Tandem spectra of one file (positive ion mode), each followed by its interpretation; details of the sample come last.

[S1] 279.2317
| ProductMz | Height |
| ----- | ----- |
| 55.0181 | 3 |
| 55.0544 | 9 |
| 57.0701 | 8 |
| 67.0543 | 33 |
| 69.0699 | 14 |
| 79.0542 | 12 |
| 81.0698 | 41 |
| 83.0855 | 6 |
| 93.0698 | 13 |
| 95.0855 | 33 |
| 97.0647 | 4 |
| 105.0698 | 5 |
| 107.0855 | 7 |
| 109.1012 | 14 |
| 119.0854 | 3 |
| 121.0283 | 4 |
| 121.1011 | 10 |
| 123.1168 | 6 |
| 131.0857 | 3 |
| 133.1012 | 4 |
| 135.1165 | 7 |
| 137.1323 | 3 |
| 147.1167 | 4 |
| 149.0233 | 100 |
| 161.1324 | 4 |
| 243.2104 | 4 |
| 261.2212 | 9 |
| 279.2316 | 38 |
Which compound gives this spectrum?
Ion formula C18H31O2+; adduct and structure open. It comes off at 460 s.
Annotated peaks: 55.0544 C4H7+ | 57.0701 C4H9+ | 67.0543 C5H7+ | 69.0699 C5H9+ | 79.0542 C6H7+ | 81.0698 C6H9+ loss of C12H22O2 | 83.0855 C6H11+ loss of C12H20O2 | 93.0698 C7H9+ loss of C11H22O2 | 95.0855 C7H11+ loss of C11H20O2 | 105.0698 C8H9+ loss of C10H22O2 | 107.0855 C8H11+ loss of C10H20O2 | 109.1012 C8H13+ loss of C10H18O2 | 121.1011 C9H13+ loss of C9H18O2 | 123.1168 C9H15+ loss of C9H16O2 | 135.1165 C10H15+ loss of C8H16O2 | 261.2212 C18H29O+ loss of H2O | 279.2316 precursor

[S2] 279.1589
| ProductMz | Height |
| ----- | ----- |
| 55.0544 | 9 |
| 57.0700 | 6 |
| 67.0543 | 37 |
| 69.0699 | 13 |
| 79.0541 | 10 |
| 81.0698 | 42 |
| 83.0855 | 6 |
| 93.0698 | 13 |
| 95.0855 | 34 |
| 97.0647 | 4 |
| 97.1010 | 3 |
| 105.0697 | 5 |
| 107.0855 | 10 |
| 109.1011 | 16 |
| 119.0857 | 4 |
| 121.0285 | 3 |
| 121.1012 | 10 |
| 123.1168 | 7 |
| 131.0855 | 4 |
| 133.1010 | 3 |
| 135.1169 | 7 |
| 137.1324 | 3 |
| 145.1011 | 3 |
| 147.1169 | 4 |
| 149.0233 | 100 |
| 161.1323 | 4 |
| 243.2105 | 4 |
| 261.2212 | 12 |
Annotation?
[M+H]+ of C16H22O4; a weak lead is Dibutyl phthalate, CCCCOC(=O)c1ccccc1C(=O)OCCCC or something close to it. It comes off at 461 s.
Ranked candidates for C16H22O4 [M+H]+: Dibutyl phthalate, CCCCOC(=O)c1ccccc1C(=O)OCCCC, p=0.66 | Diisobutyl phthalate, CC(C)COC(=O)c1ccccc1C(=O)OCC(C)C, p=0.06 | something else, p=0.28
Annotated peaks: 55.0544 C4H7+ | 57.0700 C4H9+ | 67.0543 C5H7+ | 69.0699 C5H9+ | 79.0541 C6H7+ | 81.0698 C6H9+ loss of C10H14O4 | 83.0855 C6H11+ loss of C10H12O4 | 93.0698 C7H9+ loss of C9H14O4 | 95.0855 C7H11+ loss of C9H12O4 | 97.0647 C6H9O+ loss of C10H14O3 | 105.0697 C8H9+ loss of C8H14O4 | 107.0855 C8H11+ loss of C8H12O4 | 109.1011 C8H13+ loss of C8H10O4 | 119.0857 C9H11+ loss of C7H12O4 | 121.1012 C9H13+ loss of C7H10O4 | 123.1168 C9H15+ loss of C7H8O4 | 135.1169 C10H15+ loss of C6H8O4 | 149.0233 C8H5O3+ loss of C8H18O

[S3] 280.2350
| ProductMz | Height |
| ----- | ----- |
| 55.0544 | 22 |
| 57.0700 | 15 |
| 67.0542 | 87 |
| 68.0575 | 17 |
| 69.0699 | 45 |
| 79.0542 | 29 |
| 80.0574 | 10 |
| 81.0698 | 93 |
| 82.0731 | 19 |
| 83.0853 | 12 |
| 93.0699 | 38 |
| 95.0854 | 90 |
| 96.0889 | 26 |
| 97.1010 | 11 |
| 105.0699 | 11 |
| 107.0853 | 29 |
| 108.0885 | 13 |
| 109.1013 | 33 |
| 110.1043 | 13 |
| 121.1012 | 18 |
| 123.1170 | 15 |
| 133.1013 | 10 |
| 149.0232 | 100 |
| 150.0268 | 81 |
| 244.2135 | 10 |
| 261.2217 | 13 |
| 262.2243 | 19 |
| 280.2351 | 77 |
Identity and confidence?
Ion formula C18H31O2+; adduct and structure open. What was isolated is the M+1 isotope of that ion. It comes off at 462 s.

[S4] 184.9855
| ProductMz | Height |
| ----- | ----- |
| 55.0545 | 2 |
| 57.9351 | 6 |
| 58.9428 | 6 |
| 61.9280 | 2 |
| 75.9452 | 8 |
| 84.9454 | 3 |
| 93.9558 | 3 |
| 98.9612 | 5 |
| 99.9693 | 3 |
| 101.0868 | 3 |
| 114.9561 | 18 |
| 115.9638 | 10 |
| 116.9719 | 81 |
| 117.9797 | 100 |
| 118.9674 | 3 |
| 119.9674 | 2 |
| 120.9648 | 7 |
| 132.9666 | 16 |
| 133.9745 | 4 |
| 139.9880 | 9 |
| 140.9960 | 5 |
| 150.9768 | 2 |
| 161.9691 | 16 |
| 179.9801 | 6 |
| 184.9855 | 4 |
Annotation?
Likely inorganic or metal-containing ion. It comes off at 462 s.

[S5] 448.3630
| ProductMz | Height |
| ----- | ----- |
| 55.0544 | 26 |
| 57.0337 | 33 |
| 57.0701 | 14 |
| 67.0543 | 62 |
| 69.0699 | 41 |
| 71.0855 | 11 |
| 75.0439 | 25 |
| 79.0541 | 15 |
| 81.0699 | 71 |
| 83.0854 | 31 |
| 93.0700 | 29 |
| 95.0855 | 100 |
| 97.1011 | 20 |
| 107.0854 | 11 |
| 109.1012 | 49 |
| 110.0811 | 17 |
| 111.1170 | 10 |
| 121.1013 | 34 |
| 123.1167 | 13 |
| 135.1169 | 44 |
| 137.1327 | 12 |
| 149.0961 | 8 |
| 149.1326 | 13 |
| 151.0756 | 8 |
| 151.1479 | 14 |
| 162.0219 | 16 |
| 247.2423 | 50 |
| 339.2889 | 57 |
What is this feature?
[M+NH4]+ of C24H46O6; a weak lead is Diglyceryl monooleate, CCCCCCCCC=CCCCCCCCC(=O)OCC(O)COCC(O)CO or something close to it. Likely class: Glycerolipids. It comes off at 466 s.
Ranked candidates for C24H46O6 [M+NH4]+: Diglyceryl monooleate, CCCCCCCCC=CCCCCCCCC(=O)OCC(O)COCC(O)CO, p=0.28 | [2-(2,3-dihydroxypropoxy)-3-hydroxypropyl] octadec-9-enoate, CCCCCCCCC=CCCCCCCCC(=O)OCC(CO)OCC(O)CO, p=0.09 | CCCCCCCCC=CCCCCCCCC(=O)OC(CO)COCC(O)CO, p=0.06 | something else, p=0.57
Annotated peaks: 55.0544 C4H7+ | 57.0337 C3H5O+ | 57.0701 C4H9+ | 67.0543 C5H7+ | 69.0699 C5H9+ | 71.0855 C5H11+ | 75.0439 C3H7O2+ | 79.0541 C6H7+ | 81.0699 C6H9+ | 83.0854 C6H11+ | 93.0700 C7H9+ | 95.0855 C7H11+ | 97.1011 C7H13+ | 107.0854 C8H11+ | 109.1012 C8H13+ | 111.1170 C8H15+ | 121.1013 C9H13+ | 123.1167 C9H15+ | 135.1169 C10H15+ | 137.1327 C10H17+ | 149.0961 C10H13O+ | 149.1326 C11H17+ | 151.0756 C9H11O2+ | 151.1479 C11H19+ | 339.2889 C21H39O3+ loss of C3H11NO3

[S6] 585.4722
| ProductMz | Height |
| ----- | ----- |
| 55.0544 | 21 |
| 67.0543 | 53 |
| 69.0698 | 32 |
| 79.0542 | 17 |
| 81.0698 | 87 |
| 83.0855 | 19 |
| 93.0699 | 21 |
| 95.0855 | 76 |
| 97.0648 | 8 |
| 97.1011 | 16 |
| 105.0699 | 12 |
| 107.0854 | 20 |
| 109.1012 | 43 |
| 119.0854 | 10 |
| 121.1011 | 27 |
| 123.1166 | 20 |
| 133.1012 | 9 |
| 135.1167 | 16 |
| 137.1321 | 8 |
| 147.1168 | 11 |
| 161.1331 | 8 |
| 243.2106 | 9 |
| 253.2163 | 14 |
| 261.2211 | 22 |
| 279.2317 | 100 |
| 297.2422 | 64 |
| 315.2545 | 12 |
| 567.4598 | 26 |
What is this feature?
Tentative composition C34H65O7+. It comes off at 468 s.
Annotated peaks: 55.0544 C4H7+ | 67.0543 C5H7+ | 69.0698 C5H9+ | 79.0542 C6H7+ | 81.0698 C6H9+ | 83.0855 C6H11+ | 93.0699 C7H9+ | 95.0855 C7H11+ | 97.0648 C6H9O+ | 97.1011 C7H13+ | 105.0699 C8H9+ | 107.0854 C8H11+ | 109.1012 C8H13+ | 119.0854 C9H11+ | 121.1011 C9H13+ | 123.1166 C9H15+ | 133.1012 C10H13+ | 135.1167 C10H15+ | 137.1321 C10H17+ | 147.1168 C11H15+ | 161.1331 C12H17+ | 243.2106 C18H27+ | 253.2163 C16H29O2+ | 261.2211 C18H29O+ | 279.2317 C18H31O2+ | 297.2422 C18H33O3+ | 567.4598 C34H63O6+ loss of H2O

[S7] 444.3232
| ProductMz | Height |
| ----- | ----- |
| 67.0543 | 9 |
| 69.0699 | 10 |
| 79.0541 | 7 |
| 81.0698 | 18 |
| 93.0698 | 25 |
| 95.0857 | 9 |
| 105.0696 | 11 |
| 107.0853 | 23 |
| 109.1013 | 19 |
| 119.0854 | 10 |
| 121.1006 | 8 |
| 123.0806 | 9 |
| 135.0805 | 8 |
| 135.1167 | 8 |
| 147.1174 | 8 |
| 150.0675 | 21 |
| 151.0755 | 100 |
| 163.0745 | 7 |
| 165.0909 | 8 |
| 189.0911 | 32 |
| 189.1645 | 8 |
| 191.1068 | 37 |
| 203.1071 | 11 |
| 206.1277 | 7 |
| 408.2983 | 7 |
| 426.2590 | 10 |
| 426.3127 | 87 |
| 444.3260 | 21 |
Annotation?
Formula candidates: C24H47NO4P+ 0.67; C26H42N3O3+ 0.10. The first would be C24H46NO4P as [M+H]+. Under C24H47NO4P+: fragment formulas: 426.3127 C24H45NO3P+, 189.1645 C14H21+, 147.1174 C11H15+, 135.1167 C10H15+, 135.0805 C9H11O+, 123.0806 C8H11O+, 121.1006 C9H13+, 119.0854 C9H11+, 109.1013 C8H13+, 107.0853 C8H11+, 105.0696 C8H9+, 95.0857 C7H11+, 93.0698 C7H9+, 81.0698 C6H9+, 79.0541 C6H7+, 69.0699 C5H9+, 67.0543 C5H7+. Neutral losses: H2O to 426.3127. It comes off at 469 s.

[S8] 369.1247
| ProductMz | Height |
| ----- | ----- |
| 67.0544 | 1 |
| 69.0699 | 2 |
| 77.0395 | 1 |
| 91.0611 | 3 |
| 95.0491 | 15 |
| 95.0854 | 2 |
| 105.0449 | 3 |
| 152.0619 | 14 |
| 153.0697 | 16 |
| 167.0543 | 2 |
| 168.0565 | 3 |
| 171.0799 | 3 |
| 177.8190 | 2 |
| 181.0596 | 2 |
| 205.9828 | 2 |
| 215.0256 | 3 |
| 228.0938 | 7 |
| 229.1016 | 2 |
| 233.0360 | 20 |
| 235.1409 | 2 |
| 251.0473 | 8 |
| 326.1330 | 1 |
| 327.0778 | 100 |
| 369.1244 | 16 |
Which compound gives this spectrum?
[M+H]+ of C21H21O4P; a weak lead is diphenyl (4-propan-2-ylphenyl) phosphate, CC(C)c1ccc(OP(=O)(Oc2ccccc2)Oc2ccccc2)cc1 or something close to it. It comes off at 471 s.
Ranked candidates for C21H21O4P [M+H]+: 2-Isopropylphenyl diphenyl phosphate, CC(C)c1ccccc1OP(=O)(Oc1ccccc1)Oc1ccccc1, p=0.30 | diphenyl (4-propan-2-ylphenyl) phosphate, CC(C)c1ccc(OP(=O)(Oc2ccccc2)Oc2ccccc2)cc1, p=0.19 | diphenyl (3-propan-2-ylphenyl) phosphate, CC(C)c1cccc(OP(=O)(Oc2ccccc2)Oc2ccccc2)c1, p=0.03 | something else, p=0.48
Annotated peaks: 95.0491 C6H7O+ | 152.0619 C12H8+• | 153.0697 C12H9+ | 233.0360 C12H10O3P+ loss of C9H12O | 251.0473 C12H12O4P+ loss of C9H10 | 327.0778 C18H16O4P+ loss of C3H6 | 369.1244 precursor

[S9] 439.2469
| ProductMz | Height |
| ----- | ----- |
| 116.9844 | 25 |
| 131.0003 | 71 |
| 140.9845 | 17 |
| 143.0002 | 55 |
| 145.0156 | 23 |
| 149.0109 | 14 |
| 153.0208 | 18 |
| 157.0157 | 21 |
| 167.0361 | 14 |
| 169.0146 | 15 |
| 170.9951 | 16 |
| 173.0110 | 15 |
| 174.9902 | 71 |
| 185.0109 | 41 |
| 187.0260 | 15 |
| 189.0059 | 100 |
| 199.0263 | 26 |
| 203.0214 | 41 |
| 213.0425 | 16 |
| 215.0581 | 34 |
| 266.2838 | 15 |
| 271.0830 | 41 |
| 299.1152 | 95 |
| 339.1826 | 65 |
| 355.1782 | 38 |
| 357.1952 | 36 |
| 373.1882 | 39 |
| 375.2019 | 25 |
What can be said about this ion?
Not annotated. It comes off at 471 s.

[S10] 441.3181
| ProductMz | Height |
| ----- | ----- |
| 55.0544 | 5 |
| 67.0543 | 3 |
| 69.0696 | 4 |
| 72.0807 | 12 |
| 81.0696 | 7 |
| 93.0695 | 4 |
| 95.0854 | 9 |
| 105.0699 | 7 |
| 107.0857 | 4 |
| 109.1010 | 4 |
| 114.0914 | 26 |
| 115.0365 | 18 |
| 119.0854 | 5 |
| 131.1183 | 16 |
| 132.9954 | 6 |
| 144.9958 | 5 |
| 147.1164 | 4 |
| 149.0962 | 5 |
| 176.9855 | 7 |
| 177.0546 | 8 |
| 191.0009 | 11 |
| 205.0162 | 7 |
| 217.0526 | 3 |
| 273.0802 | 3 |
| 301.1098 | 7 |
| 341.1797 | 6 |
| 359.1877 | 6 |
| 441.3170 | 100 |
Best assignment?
Formula candidates: C21H41N6O4+ 0.11. Small ions: 149.0962 C10H13O+, 147.1164 C11H15+, 131.1183 C6H15N2O+, 119.0854 C9H11+, 114.0914 C6H12NO+, 109.1010 C8H13+, 107.0857 C8H11+, 105.0699 C8H9+, 95.0854 C7H11+, 93.0695 C7H9+, 81.0696 C6H9+, 72.0807 C4H10N+, 69.0696 C5H9+, 67.0543 C5H7+, 55.0544 C4H7+. It comes off at 473 s.

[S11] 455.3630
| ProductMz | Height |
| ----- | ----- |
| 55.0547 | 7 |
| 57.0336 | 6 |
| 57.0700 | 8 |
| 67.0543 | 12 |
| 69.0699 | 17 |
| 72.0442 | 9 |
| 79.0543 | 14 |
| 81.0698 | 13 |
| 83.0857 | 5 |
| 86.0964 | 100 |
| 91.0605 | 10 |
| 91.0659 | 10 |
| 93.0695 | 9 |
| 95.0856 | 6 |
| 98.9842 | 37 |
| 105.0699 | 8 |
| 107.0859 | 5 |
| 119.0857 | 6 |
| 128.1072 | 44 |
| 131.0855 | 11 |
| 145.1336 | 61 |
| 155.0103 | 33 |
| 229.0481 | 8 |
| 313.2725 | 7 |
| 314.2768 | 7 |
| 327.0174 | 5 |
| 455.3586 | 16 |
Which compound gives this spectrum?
C29H47N2O2+; most likely C29H46N2O2 as [M+H]+. No structure assigned. It comes off at 478 s.
Annotated peaks: 55.0547 C4H7+ | 57.0336 C3H5O+ | 57.0700 C4H9+ | 67.0543 C5H7+ | 69.0699 C5H9+ | 72.0442 C3H6NO+ | 79.0543 C6H7+ | 81.0698 C6H9+ | 83.0857 C6H11+ | 86.0964 C5H12N+ | 93.0695 C7H9+ | 95.0856 C7H11+ | 105.0699 C8H9+ | 107.0859 C8H11+ | 119.0857 C9H11+ | 128.1072 C7H14NO+ | 131.0855 C10H11+ | 145.1336 C7H17N2O+ | 455.3586 precursor

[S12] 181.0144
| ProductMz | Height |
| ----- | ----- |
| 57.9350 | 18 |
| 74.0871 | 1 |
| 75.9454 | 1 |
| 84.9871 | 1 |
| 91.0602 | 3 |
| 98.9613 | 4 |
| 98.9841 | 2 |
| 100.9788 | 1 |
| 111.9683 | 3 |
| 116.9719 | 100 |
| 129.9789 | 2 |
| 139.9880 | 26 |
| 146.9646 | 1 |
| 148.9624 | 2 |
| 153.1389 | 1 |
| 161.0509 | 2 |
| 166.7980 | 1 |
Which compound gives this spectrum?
Likely inorganic or metal-containing ion. It comes off at 481 s.

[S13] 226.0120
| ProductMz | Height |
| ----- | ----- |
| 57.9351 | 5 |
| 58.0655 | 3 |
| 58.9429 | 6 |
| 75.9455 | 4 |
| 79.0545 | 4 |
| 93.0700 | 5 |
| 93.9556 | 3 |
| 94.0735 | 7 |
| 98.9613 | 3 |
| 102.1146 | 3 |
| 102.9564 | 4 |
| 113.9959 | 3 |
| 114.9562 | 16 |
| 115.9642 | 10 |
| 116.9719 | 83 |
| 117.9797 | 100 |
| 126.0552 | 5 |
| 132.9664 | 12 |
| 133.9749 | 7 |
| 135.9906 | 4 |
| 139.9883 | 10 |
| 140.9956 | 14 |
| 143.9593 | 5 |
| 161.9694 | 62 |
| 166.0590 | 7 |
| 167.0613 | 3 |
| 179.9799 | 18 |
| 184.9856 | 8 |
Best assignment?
Likely inorganic or metal-containing ion. It comes off at 482 s.

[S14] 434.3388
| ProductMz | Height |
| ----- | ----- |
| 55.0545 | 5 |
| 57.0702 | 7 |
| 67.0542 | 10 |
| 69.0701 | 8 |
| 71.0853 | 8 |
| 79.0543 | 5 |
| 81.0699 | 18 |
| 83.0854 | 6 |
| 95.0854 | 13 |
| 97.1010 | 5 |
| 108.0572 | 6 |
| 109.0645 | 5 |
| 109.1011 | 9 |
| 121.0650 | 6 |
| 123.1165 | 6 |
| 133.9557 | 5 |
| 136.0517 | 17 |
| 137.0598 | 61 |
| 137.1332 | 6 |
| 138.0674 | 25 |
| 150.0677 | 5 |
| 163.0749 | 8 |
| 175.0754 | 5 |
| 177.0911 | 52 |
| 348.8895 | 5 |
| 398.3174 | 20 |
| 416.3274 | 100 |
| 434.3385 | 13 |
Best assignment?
Formula candidates: C25H44N3O3+ 0.57. The first would be C25H43N3O3 as [M+H]+. Under C25H44N3O3+: fragments: 416.3274 C25H42N3O2+, 398.3174 C25H40N3O+, 177.0911 C11H13O2+, 175.0754 C11H11O2+, 163.0749 C10H11O2+, 137.1332 C10H17+, 137.0598 C8H9O2+, 123.1165 C9H15+, 121.0650 C8H9O+, 109.1011 C8H13+, 109.0645 C7H9O+, 97.1010 C7H13+, 95.0854 C7H11+, 83.0854 C6H11+, 81.0699 C6H9+, 79.0543 C6H7+, 71.0853 C5H11+, 69.0701 C5H9+, 67.0542 C5H7+, 57.0702 C4H9+, 55.0545 C4H7+. Neutral losses: H2O to 416.3274, 2 H2O to 398.3174. It comes off at 484 s.

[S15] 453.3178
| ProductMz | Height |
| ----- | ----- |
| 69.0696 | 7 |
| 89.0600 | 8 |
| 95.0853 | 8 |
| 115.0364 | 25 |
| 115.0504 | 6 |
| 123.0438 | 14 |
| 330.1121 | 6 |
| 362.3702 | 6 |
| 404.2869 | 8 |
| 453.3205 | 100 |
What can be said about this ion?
C24H46NaO6+; most likely C24H46O6 as [M+Na]+. No structure assigned. It comes off at 485 s.
Ranked candidates for C24H46O6 [M+Na]+: Sorbitan stearate, CCCCCCCCCCCCCCCCCC(=O)OCC(O)C1OCC(O)C1O, p=0.46 | something else, p=0.54
Annotated peaks: 69.0696 C5H9+ | 95.0853 C7H11+ | 115.0364 C3H8NaO3+ | 123.0438 C7H7O2+ | 453.3205 precursor

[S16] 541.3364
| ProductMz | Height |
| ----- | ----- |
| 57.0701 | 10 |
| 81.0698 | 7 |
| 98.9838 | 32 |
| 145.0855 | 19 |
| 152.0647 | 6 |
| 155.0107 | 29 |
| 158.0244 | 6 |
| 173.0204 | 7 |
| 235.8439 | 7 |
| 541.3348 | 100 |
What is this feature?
Small ions: 145.0855 C7H13O3+, 81.0698 C6H9+, 57.0701 C4H9+. It comes off at 487 s.

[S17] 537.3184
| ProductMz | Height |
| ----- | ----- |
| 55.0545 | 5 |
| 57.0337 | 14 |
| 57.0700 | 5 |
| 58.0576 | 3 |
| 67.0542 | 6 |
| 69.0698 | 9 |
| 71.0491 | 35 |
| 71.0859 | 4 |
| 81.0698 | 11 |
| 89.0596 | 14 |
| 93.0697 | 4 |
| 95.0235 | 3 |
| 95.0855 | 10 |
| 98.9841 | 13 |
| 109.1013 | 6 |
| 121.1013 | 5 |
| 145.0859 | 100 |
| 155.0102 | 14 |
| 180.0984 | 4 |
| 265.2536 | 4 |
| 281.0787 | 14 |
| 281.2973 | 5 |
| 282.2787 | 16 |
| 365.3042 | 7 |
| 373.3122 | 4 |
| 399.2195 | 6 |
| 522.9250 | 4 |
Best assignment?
Tentative composition C26H50O9P+. It comes off at 491 s.
Annotated peaks: 55.0545 C4H7+ | 57.0337 C3H5O+ | 57.0700 C4H9+ | 67.0542 C5H7+ | 69.0698 C5H9+ | 71.0491 C4H7O+ | 81.0698 C6H9+ | 89.0596 C4H9O2+ | 95.0855 C7H11+ | 98.9841 H4O4P+ | 109.1013 C8H13+ | 121.1013 C9H13+ | 145.0859 C7H13O3+ | 155.0102 C3H8O5P+ | 281.0787 C10H18O7P+ | 365.3042 C23H41O3+ loss of C3H9O6P

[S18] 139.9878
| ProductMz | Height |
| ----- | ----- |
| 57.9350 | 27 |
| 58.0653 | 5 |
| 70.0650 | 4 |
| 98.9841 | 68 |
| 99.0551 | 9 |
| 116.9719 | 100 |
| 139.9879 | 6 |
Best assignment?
Likely inorganic or metal-containing ion. A better scan would help confirm this. It comes off at 492 s.

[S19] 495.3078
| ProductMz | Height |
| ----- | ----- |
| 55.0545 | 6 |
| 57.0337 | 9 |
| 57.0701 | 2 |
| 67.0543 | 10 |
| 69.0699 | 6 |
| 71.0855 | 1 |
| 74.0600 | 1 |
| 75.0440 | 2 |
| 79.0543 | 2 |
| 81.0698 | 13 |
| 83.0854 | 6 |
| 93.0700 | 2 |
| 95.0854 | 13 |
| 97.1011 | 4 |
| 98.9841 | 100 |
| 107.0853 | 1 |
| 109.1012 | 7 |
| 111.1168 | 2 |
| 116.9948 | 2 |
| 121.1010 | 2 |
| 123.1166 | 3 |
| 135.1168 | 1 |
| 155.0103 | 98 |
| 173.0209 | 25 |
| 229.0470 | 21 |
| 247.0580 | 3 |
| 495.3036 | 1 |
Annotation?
C24H48O8P+; most likely C24H47O8P as [M+H]+. No structure assigned. Likely class: Glycerophospholipids. It comes off at 494 s.
Annotated peaks: 55.0545 C4H7+ | 57.0337 C3H5O+ | 67.0543 C5H7+ | 69.0699 C5H9+ | 81.0698 C6H9+ | 83.0854 C6H11+ | 95.0854 C7H11+ | 97.1011 C7H13+ | 98.9841 H4O4P+ | 109.1012 C8H13+ | 155.0103 C3H8O5P+ | 173.0209 C3H10O6P+ | 229.0470 C6H14O7P+ | 495.3036 precursor

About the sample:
Sample origin: Mus musculus
MS platform: Q Exactive
This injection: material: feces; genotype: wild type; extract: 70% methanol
Title: BAAT knockout mouse metabolome
